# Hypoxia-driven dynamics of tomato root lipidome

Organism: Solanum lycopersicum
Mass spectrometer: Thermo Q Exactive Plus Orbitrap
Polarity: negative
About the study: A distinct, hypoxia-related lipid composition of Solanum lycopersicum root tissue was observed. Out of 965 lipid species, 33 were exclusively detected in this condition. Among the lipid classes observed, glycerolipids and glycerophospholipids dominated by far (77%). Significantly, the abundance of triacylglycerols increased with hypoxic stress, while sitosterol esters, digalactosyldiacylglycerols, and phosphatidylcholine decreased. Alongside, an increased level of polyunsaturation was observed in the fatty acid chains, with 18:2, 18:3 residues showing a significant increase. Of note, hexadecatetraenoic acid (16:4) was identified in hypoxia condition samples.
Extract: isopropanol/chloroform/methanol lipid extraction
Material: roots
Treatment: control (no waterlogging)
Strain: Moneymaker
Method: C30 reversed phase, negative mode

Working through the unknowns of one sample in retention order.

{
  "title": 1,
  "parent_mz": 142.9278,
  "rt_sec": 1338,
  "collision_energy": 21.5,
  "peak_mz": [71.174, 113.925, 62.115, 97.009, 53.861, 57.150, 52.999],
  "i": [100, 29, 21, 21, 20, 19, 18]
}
Likely inorganic or metal-containing ion. A better scan would help confirm this. Estimated probability 0.78. The spectrum may be mixed.

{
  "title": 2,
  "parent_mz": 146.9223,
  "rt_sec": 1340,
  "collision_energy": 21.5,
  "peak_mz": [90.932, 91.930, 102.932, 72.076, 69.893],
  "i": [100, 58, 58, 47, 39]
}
Likely inorganic or metal-containing ion. Estimated probability 0.65.

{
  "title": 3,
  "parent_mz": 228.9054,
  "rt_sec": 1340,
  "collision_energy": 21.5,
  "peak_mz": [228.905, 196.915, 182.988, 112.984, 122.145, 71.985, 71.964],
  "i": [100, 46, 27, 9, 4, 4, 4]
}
Likely inorganic or metal-containing ion. Estimated probability 0.80.

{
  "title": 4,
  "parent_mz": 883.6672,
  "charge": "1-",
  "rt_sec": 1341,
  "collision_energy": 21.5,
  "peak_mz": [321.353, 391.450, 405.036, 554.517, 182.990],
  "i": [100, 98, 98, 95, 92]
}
Tentative composition C54H91O9-. A better scan would help confirm this.

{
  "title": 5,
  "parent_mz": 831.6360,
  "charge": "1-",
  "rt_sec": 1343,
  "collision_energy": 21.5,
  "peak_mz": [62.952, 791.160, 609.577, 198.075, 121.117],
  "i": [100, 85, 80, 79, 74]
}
Tentative composition C50H87O9-. A better scan would help confirm this. Some main peaks are unassigned, so the spectrum may be mixed.

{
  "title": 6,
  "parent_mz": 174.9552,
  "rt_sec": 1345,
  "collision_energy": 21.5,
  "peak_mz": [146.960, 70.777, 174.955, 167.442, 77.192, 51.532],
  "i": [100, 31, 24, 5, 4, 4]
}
Likely inorganic or metal-containing ion. A better scan would help confirm this. Estimated probability 0.78.

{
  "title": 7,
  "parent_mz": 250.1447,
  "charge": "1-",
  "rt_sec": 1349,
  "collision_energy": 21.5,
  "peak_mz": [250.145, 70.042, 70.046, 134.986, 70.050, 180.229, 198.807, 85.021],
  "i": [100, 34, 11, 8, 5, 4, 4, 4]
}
Likely inorganic or metal-containing ion. A better scan would help confirm this. Estimated probability 0.78.

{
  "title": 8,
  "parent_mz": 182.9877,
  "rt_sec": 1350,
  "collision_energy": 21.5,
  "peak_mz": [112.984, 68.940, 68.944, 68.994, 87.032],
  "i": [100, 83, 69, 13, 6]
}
Likely inorganic or metal-containing ion. A better scan would help confirm this. Estimated probability 0.78.
